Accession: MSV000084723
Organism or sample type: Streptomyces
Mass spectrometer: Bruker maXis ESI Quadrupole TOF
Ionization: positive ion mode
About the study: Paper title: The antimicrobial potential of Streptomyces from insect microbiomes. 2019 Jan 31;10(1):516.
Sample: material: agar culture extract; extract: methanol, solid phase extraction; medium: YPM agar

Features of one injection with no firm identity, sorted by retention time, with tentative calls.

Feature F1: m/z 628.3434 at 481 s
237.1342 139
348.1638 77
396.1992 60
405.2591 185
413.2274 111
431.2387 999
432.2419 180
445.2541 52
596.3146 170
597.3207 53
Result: Formula candidates: C33H51NNaO9+ (93% of fragment height). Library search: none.

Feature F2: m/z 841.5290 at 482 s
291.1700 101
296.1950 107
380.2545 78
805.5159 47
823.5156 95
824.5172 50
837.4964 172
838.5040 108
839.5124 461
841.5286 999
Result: Mass differences fit 2 H2O to 805.5159. Best ion formula, uncertain: C46H73N4O10+.

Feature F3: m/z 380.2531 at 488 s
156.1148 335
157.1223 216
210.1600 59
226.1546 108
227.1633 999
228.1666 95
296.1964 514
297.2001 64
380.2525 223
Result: Formula candidates: C20H34N3O4+ (92% of fragment height). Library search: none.

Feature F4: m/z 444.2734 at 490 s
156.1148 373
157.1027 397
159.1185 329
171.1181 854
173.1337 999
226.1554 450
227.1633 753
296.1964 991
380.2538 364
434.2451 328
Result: Assigned ions: 227.1633 C13H23O3+, 173.1337 C13H17+, 171.1181 C13H15+, 157.1027 C12H13+. Best ion formula, uncertain: C26H38NO5+.

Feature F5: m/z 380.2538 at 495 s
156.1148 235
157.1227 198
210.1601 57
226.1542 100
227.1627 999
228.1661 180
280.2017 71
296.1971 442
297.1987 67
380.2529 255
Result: Formula candidates: C20H34N3O4+ (84% of fragment height). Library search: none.

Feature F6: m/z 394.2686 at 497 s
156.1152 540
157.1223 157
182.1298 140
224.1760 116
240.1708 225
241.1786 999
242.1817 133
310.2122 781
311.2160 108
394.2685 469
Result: Formula candidates: C21H36N3O4+ (92% of fragment height). The first would be C21H35N3O4 as [M+H]+. Assuming C21H36N3O4+: fragments: 310.2122 C16H28N3O3+, 241.1786 C14H25O3+, 240.1708 C12H22N3O2+. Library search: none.

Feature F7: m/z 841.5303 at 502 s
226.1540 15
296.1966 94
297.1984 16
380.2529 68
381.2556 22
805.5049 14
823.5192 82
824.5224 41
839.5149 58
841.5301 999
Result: Mass differences fit H2O to 823.5192. Fragment formulas: 823.5192 C46H71N4O9+, 296.1966 C15H26N3O3+. [M+H]+ of C46H72N4O10; probably CC(=CCC(O)C=CC(C)C(O)C=CCC(O)C=CCC(O)CC1CCCN1C(=N)N)C(O)C(C)CCC1C(C)=CC2C(O)C(O)CCC2C1(C)C(O)=C1C(=O)CNC1=O or a near isomer.
Possible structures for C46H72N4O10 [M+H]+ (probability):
83% CC(=CCC(O)C=CC(C)C(O)C=CCC(O)C=CCC(O)CC1CCCN1C(=N)N)C(O)C(C)CCC1C(C)=CC2C(O)C(O)CCC2C1(C)C(O)=C1C(=O)CNC1=O
17% not listed

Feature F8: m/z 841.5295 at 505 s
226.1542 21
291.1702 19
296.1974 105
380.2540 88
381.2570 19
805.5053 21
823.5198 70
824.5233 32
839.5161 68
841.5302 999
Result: Mass differences fit H2O to 823.5198. Fragment formulas: 823.5198 C46H71N4O9+, 805.5053 C46H69N4O8+, 380.2540 C20H34N3O4+, 296.1974 C15H26N3O3+, 226.1542 C11H20N3O2+. [M+H]+ of C46H72N4O10; probably CC(=CCC(O)C=CC(C)C(O)C=CCC(O)C=CCC(O)CC1CCCN1C(=N)N)C(O)C(C)CCC1C(C)=CC2C(O)C(O)CCC2C1(C)C(O)=C1C(=O)CNC1=O or a near isomer.
Possible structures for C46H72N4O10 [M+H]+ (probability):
83% CC(=CCC(O)C=CC(C)C(O)C=CCC(O)C=CCC(O)CC1CCCN1C(=N)N)C(O)C(C)CCC1C(C)=CC2C(O)C(O)CCC2C1(C)C(O)=C1C(=O)CNC1=O
17% not listed

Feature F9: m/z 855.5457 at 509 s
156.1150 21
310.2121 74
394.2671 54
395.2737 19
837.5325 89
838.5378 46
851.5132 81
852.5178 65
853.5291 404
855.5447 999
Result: Fragments: 837.5325 C47H73N4O9+, 310.2121 C16H28N3O3+. Best ion formula, uncertain: C47H75N4O10+.

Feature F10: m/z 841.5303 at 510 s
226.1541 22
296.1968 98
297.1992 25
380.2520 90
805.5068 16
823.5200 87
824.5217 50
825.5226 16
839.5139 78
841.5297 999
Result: Mass differences fit H2O to 823.5200. Peaks explained: 823.5200 C46H71N4O9+, 805.5068 C46H69N4O8+, 296.1968 C15H26N3O3+, 226.1541 C11H20N3O2+. [M+H]+ of C46H72N4O10; probably CC(=CCC(O)C=CC(C)C(O)C=CCC(O)C=CCC(O)CC1CCCN1C(=N)N)C(O)C(C)CCC1C(C)=CC2C(O)C(O)CCC2C1(C)C(O)=C1C(=O)CNC1=O or a near isomer.
Possible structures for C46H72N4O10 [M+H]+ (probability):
83% CC(=CCC(O)C=CC(C)C(O)C=CCC(O)C=CCC(O)CC1CCCN1C(=N)N)C(O)C(C)CCC1C(C)=CC2C(O)C(O)CCC2C1(C)C(O)=C1C(=O)CNC1=O
17% not listed

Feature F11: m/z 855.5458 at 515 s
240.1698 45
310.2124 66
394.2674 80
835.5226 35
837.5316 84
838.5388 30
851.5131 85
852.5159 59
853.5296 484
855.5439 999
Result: Main product ions: 837.5316 C47H73N4O9+, 310.2124 C16H28N3O3+, 240.1698 C12H22N3O2+. Best ion formula, uncertain: C47H75N4O10+.

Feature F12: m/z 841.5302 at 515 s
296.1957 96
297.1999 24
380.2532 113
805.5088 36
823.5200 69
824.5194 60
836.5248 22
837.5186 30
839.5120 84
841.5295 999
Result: Mass differences fit H2O to 823.5200, 2 H2O to 805.5088. Main product ions: 823.5200 C46H71N4O9+, 805.5088 C46H69N4O8+, 380.2532 C20H34N3O4+, 296.1957 C15H26N3O3+. [M+H]+ of C46H72N4O10; probably CC(=CCC(O)C=CC(C)C(O)C=CCC(O)C=CCC(O)CC1CCCN1C(=N)N)C(O)C(C)CCC1C(C)=CC2C(O)C(O)CCC2C1(C)C(O)=C1C(=O)CNC1=O or a near isomer.
Possible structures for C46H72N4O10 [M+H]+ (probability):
82% CC(=CCC(O)C=CC(C)C(O)C=CCC(O)C=CCC(O)CC1CCCN1C(=N)N)C(O)C(C)CCC1C(C)=CC2C(O)C(O)CCC2C1(C)C(O)=C1C(=O)CNC1=O
18% not listed

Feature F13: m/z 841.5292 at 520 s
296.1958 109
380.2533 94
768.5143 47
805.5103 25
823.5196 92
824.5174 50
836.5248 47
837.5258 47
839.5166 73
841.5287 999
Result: Mass differences fit H2O to 823.5196, 2 H2O to 805.5103. Assigned ions: 823.5196 C46H71N4O9+, 380.2533 C20H34N3O4+, 296.1958 C15H26N3O3+. [M+H]+ of C46H72N4O10; probably CC(=CCC(O)C=CC(C)C(O)C=CCC(O)C=CCC(O)CC1CCCN1C(=N)N)C(O)C(C)CCC1C(C)=CC2C(O)C(O)CCC2C1(C)C(O)=C1C(=O)CNC1=O or a near isomer.
Possible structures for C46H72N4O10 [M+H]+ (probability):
81% CC(=CCC(O)C=CC(C)C(O)C=CCC(O)C=CCC(O)CC1CCCN1C(=N)N)C(O)C(C)CCC1C(C)=CC2C(O)C(O)CCC2C1(C)C(O)=C1C(=O)CNC1=O
19% not listed

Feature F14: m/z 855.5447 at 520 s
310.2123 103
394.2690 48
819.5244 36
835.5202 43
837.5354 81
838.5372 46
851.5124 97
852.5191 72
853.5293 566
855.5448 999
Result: Mass differences fit H2O to 837.5354. Fragment formulas: 837.5354 C47H73N4O9+, 819.5244 C47H71N4O8+, 394.2690 C21H36N3O4+, 310.2123 C16H28N3O3+. Best ion formula, uncertain: C47H75N4O10+.

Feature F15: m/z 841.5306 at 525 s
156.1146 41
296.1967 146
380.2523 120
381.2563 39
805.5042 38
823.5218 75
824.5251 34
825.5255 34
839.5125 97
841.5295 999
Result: Mass differences fit H2O to 823.5218. Main product ions: 823.5218 C46H71N4O9+, 805.5042 C46H69N4O8+, 296.1967 C15H26N3O3+, 156.1146 C7H14N3O+. [M+H]+ of C46H72N4O10; probably CC(=CCC(O)C=CC(C)C(O)C=CCC(O)C=CCC(O)CC1CCCN1C(=N)N)C(O)C(C)CCC1C(C)=CC2C(O)C(O)CCC2C1(C)C(O)=C1C(=O)CNC1=O or a near isomer.
Possible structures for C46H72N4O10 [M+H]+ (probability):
83% CC(=CCC(O)C=CC(C)C(O)C=CCC(O)C=CCC(O)CC1CCCN1C(=N)N)C(O)C(C)CCC1C(C)=CC2C(O)C(O)CCC2C1(C)C(O)=C1C(=O)CNC1=O
17% not listed

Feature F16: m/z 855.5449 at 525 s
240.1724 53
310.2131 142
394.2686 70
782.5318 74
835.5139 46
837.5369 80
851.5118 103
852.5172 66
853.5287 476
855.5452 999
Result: Mass differences fit H2O to 837.5369. Main product ions: 837.5369 C47H73N4O9+, 310.2131 C16H28N3O3+, 240.1724 C12H22N3O2+. Best ion formula, uncertain: C47H75N4O10+.

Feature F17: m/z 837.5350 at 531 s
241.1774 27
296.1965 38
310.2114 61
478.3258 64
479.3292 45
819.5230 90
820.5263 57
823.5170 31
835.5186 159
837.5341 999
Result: Fragments: 819.5230 C47H71N4O8+, 478.3258 C26H44N3O5+, 310.2114 C16H28N3O3+. Best ion formula, uncertain: C47H73N4O9+.

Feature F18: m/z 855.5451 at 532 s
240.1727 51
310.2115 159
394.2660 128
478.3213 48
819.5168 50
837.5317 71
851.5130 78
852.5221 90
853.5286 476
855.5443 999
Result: Fragments: 837.5317 C47H73N4O9+, 310.2115 C16H28N3O3+. Best ion formula, uncertain: C47H75N4O10+.

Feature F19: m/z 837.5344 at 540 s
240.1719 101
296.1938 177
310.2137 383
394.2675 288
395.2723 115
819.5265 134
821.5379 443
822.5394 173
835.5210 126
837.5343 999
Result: Mass differences fit H2O to 819.5265. Fragment formulas: 819.5265 C47H71N4O8+, 310.2137 C16H28N3O3+, 240.1719 C12H22N3O2+. Best ion formula, uncertain: C47H73N4O9+.
Possible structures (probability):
18% CC(=CCC(O)CC1CCCN1C(=N)N)C(O)CC=CC(O)C(C)C=CC(O)CC=C(C)C(O)C(C)C=CC1C(C)=CC2C(O)CCCC2C1(C)C(=O)C1C(=O)CNC1=O as [M+H]+
13% Lydicamycin, CC(=CCC(O)CC1CCCN1C(=N)N)C(O)CC=CC(O)C(C)C=CC(O)CC=C(C)C(O)C(C)CCC1C(C)=CC2C(O)C(O)CCC2C1(C)C(O)=C1C(=O)CNC1=O as [M+H-H2O]+
11% CC(=CCC(O)CC1CCCN1C(=N)N)C(O)CC=CC(O)C(C)C=CC(O)CC=C(C)C(O)C(C)C=CC1C(C)=CC2C(O)CCCC2C1(C)C(O)=C1C(=O)CNC1=O as [M+H]+
7% CC(=CCC(O)CC1CCCN1C(=N)N)C(O)CC=CC(O)C(C)C=CC(O)CC=C(C)C(O)C(C)C=CC1C(C)=CC2C(O)CCCC2C1(C)C(=O)C1=C(O)CNC1=O as [M+H]+
51% not listed

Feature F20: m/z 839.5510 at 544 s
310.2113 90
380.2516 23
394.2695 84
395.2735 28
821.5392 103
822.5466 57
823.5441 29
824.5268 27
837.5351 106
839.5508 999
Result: Mass differences fit H2O to 821.5392. Assigned ions: 821.5392 C47H73N4O8+, 310.2113 C16H28N3O3+. Ion C47H75N4O9+, likely [M+H]+ of C47H74N4O9; structure open.
Possible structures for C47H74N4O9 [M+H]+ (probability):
48% CC(=CCC(O)CC1CCCN1C(=N)N)C(O)CC=CC(O)C(C)C=CC(O)CC=C(C)C(O)C(C)CCC1C(C)=CC2C(O)CCCC2C1(C)C(O)=C1C(=O)CNC1=O
16% CC(=CCC(O)CC1CCCN1C(=N)N)C(O)CC=CC(O)C(C)C=CC(O)CC=C(C)C(O)C(C)CCC1C(C)=CC2CC(O)CCC2C1(C)C(O)=C1C(=O)CNC1=O
36% not listed

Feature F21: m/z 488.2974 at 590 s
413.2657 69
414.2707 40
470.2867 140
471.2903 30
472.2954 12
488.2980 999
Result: Mass differences fit H2O to 470.2867, C2H5NO2 to 413.2657. [M+Na]+ of C26H43NO6; probably glycocholic acid, CC(CCC(=O)NCC(=O)O)C1CCC2C3C(O)CC4CC(O)CCC4(C)C3CC(O)C12C or a near isomer. Likely class: Steroids and steroid derivatives.
Possible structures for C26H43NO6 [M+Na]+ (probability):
39% glycocholic acid, CC(CCC(=O)NCC(=O)O)C1CCC2C3C(O)CC4CC(O)CCC4(C)C3CC(O)C12C
11% CC(CCC(=O)NCC(=O)O)C1CCC2C3CC(O)C4CC(O)CCC4(C)C3CC(O)C12C
5% CC(CCC(=O)NCC(=O)O)C1CCC2C3(O)CCC4CC(O)CCC4(C)C3CC(O)C12C
45% not listed

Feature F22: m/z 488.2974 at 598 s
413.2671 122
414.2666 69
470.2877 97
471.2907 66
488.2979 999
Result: Mass differences fit H2O to 470.2877, C2H5NO2 to 413.2671. [M+Na]+ of C26H43NO6; probably glycocholic acid, CC(CCC(=O)NCC(=O)O)C1CCC2C3C(O)CC4CC(O)CCC4(C)C3CC(O)C12C or a near isomer. Likely class: Steroids and steroid derivatives.
Possible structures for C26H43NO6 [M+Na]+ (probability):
39% glycocholic acid, CC(CCC(=O)NCC(=O)O)C1CCC2C3C(O)CC4CC(O)CCC4(C)C3CC(O)C12C
11% CC(CCC(=O)NCC(=O)O)C1CCC2C3CC(O)C4CC(O)CCC4(C)C3CC(O)C12C
5% CC(CCC(=O)NCC(=O)O)C1CCC2C3(O)CCC4CC(O)CCC4(C)C3CC(O)C12C
45% not listed

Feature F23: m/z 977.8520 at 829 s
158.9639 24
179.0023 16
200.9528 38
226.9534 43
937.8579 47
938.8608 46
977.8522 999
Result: Reads as siloxane background ion. This scan alone may not settle the call.

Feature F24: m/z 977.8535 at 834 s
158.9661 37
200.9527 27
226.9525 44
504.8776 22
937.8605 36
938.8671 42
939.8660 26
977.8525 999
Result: Reads as siloxane background ion. This scan alone may not settle the call.

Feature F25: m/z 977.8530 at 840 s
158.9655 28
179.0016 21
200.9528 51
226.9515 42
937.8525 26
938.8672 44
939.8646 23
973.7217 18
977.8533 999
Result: Reads as siloxane background ion. This scan alone may not settle the call.

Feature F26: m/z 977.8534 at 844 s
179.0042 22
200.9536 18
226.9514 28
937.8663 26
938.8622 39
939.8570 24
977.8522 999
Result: Reads as siloxane background ion. This scan alone may not settle the call.

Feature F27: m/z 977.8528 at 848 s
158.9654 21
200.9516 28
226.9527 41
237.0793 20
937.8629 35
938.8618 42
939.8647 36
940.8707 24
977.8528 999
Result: Reads as siloxane background ion. This scan alone may not settle the call.

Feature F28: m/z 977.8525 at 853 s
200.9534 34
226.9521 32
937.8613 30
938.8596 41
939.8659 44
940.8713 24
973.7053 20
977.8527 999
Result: Reads as siloxane background ion. This scan alone may not settle the call.

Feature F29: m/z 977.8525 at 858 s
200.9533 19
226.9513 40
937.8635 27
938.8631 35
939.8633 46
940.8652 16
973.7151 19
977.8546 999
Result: Reads as siloxane background ion. This scan alone may not settle the call.

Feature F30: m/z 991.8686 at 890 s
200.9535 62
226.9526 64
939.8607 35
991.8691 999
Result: Reads as siloxane background ion. This scan alone may not settle the call.

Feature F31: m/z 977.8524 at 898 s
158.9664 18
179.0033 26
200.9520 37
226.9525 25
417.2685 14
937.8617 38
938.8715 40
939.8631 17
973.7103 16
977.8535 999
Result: Reads as siloxane background ion. This scan alone may not settle the call.

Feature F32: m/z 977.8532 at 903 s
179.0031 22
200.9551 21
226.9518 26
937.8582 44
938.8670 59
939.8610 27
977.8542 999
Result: Reads as siloxane background ion. This scan alone may not settle the call.

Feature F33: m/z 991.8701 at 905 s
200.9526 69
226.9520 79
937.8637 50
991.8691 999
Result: Reads as siloxane background ion. This scan alone may not settle the call.

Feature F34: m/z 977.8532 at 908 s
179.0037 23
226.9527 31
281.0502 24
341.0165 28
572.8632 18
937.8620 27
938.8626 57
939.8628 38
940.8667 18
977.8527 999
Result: Reads as siloxane background ion. This scan alone may not settle the call.

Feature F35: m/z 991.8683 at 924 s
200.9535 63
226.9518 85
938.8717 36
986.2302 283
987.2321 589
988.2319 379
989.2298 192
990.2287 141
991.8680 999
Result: Reads as siloxane background ion. This scan alone may not settle the call.
